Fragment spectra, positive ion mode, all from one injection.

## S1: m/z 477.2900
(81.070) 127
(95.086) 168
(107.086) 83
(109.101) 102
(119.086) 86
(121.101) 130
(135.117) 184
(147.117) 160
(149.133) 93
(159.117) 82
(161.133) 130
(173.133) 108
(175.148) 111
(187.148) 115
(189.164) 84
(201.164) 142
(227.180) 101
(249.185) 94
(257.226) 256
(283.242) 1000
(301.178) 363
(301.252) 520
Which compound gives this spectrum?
Fragments with one fitting formula: 173.133 C13H17+, 161.133 C12H17+, 159.117 C12H15+, 149.133 C11H17+, 147.117 C11H15+, 135.117 C10H15+, 121.101 C9H13+, 119.086 C9H11+, 109.101 C8H13+, 107.086 C8H11+, 95.086 C7H11+, 81.070 C6H9+. Tentative formulas, best first: C25H41N4O3S+, score 0.17. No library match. It comes off at 4.3 min.

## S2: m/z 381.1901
(69.070) 691 C5H9+
(71.049) 126 C4H7O+
(113.060) 130 C6H9O2+
(123.044) 171 C7H7O2+
(165.055) 266 C9H9O3+
(167.070) 154 C9H11O3+
(177.055) 617 C10H9O3+
(191.070) 337 C11H11O3+
(207.065) 448 C11H11O4+
(215.107) 128 C14H15O2+
(219.066) 893 C12H11O4+
(231.102) 156 C14H15O3+
(233.117) 1000 C14H17O3+
(243.102) 214
(259.096) 156
(261.112) 161 C15H17O4+
(271.096) 209
(275.128) 578 C16H19O4+
(277.107) 437 C15H17O5+
(289.107) 554
(307.117) 162 C16H19O6+
(345.170) 209 C20H25O5+
Identity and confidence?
Likely formula C20H28O7 ([M+H]+, ion C20H29O7+). Estimated probability 0.77. It comes off at 4.3 min.
Ranked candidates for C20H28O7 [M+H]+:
- CC(C)=CCC1(O)C(=O)C(C(=O)C(C)C)=C(O)C1(O)C(=O)C=CC(C)(C)O 41%
- CC(C)=CC1C(=O)C2(O)C(O)=C(C(=O)C(C)C)C(=O)C2(O)CC1C(C)(C)O 3%
- none of these 56%

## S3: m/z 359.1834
(60.081) 11
(69.070) 12 C5H9+
(81.070) 42 C6H9+
(83.086) 10 C6H11+
(84.045) 16
(85.029) 28 C4H5O2+
(93.070) 12 C7H9+
(95.086) 36 C7H11+
(107.086) 10 C8H11+
(109.101) 13 C8H13+
(119.086) 11 C9H11+
(130.050) 63
(133.101) 11 C10H13+
(135.117) 15 C10H15+
(137.133) 22 C10H17+
(155.144) 18 C10H19O+
(177.091) 9 C11H13O2+
(195.138) 12 C12H19O2+
(283.242) 10
(341.173) 132 C19H26NaO4+
(342.174) 12
(359.184) 1000 C19H28NaO5+ (precursor)
What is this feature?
Likely formula C19H28O5 ([M+Na]+, ion C19H28NaO5+). Estimated probability 0.75. It comes off at 4.3 min.

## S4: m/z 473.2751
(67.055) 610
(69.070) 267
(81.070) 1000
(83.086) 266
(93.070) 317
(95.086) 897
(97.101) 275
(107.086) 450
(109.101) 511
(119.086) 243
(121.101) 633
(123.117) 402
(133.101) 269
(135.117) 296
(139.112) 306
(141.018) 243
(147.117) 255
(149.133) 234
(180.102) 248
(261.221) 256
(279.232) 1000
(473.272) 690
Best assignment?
Tentative formulas, best first: C24H41O9+, score 0.87. Assuming C24H41O9+: assigned ions: 279.232 C18H31O2+, 261.221 C18H29O+, 149.133 C11H17+, 147.117 C11H15+, 141.018 C6H5O4+, 139.112 C9H15O+, 135.117 C10H15+, 133.101 C10H13+, 123.117 C9H15+, 121.101 C9H13+, 119.086 C9H11+, 109.101 C8H13+, 107.086 C8H11+, 97.101 C7H13+, 95.086 C7H11+, 93.070 C7H9+, 83.086 C6H11+, 81.070 C6H9+, 69.070 C5H9+, 67.055 C5H7+. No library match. It comes off at 4.3 min.

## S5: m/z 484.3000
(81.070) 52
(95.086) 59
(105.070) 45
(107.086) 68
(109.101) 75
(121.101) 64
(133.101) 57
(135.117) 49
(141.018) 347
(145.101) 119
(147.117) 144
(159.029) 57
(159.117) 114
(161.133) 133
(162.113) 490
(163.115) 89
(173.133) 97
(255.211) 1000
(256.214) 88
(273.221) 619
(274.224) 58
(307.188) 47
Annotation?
Fragments with one fitting formula: 173.133 C13H17+, 162.113 C7H16NO3+, 161.133 C12H17+, 159.117 C12H15+, 147.117 C11H15+, 145.101 C11H13+, 133.101 C10H13+, 121.101 C9H13+, 109.101 C8H13+, 107.086 C8H11+, 95.086 C7H11+, 81.070 C6H9+. No confident formula. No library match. It comes off at 4.2 min.

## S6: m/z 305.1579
(57.070) 75 C4H9+
(69.070) 39
(81.070) 58 C6H9+
(93.070) 42 C7H9+
(95.086) 58 C7H11+
(107.086) 55 C8H11+
(109.102) 52 C8H13+
(111.008) 36
(113.060) 256 C6H9O2+
(121.101) 50 C9H13+
(129.018) 1000 C5H5O4+
(130.066) 38
(133.101) 34
(135.117) 39
(139.003) 251
(147.029) 85 C5H7O5+
(149.096) 39
(157.013) 545 C6H5O5+
(180.102) 153
(185.081) 315 C9H13O4+
(213.076) 40
(287.200) 38
Which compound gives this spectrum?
[M+H]+ of C14H24O7; a weak lead is 5-butoxy-3-butoxycarbonyl-3-hydroxy-5-oxopentanoic acid, CCCCOC(=O)CC(O)(CC(=O)O)C(=O)OCCCC or something close to it. Estimated probability 0.52. It comes off at 4.3 min.
Ranked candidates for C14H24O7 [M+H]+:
- 5-butoxy-3-butoxycarbonyl-3-hydroxy-5-oxopentanoic acid, CCCCOC(=O)CC(O)(CC(=O)O)C(=O)OCCCC 36%
- 1,3-Dibutyl citrate, CCCCOC(=O)CC(O)(CC(=O)OCCCC)C(=O)O 22%
- CCCCOC(=O)CC(O)(CC(=O)OCC)C(=O)OCC 3%
- none of these 39%

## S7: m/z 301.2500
(81.071) 217
(85.030) 245
(93.070) 200 C7H9+
(95.086) 208 C7H11+
(107.086) 209 C8H11+
(109.101) 165 C8H13+
(121.101) 190 C9H13+
(135.117) 217 C10H15+
(147.117) 176 C11H15+
(149.133) 139 C11H17+
(159.117) 126 C12H15+
(161.133) 165 C12H17+
(163.148) 353 C12H19+
(165.091) 397
(173.133) 154 C13H17+
(175.148) 113 C13H19+
(187.148) 177 C14H19+
(201.164) 155 C15H21+
(227.180) 123 C17H23+
(283.172) 181
(283.242) 1000 C21H31+
(301.252) 644 C21H33O+ (precursor)
Which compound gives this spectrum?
Tentative composition C21H33O+. Estimated probability 0.76. It comes off at 4.3 min.

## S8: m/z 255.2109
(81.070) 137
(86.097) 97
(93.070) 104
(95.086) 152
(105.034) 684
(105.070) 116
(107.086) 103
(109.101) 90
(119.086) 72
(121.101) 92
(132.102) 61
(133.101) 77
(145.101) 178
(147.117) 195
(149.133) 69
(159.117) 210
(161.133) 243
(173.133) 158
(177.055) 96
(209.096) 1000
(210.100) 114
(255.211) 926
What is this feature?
Tentative composition C19H27+. Possibly formed in the source. It comes off at 4.3 min.

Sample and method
Source: Homo sapiens
Acquired on: Q Exactive
This injection: clinical group: healthy; extract: methanol; material: urine; method: C18 positive ESI, Q Exactive
Dataset: Amerindians UrbanizationGradient
Tags: feces, urine, skin, urban
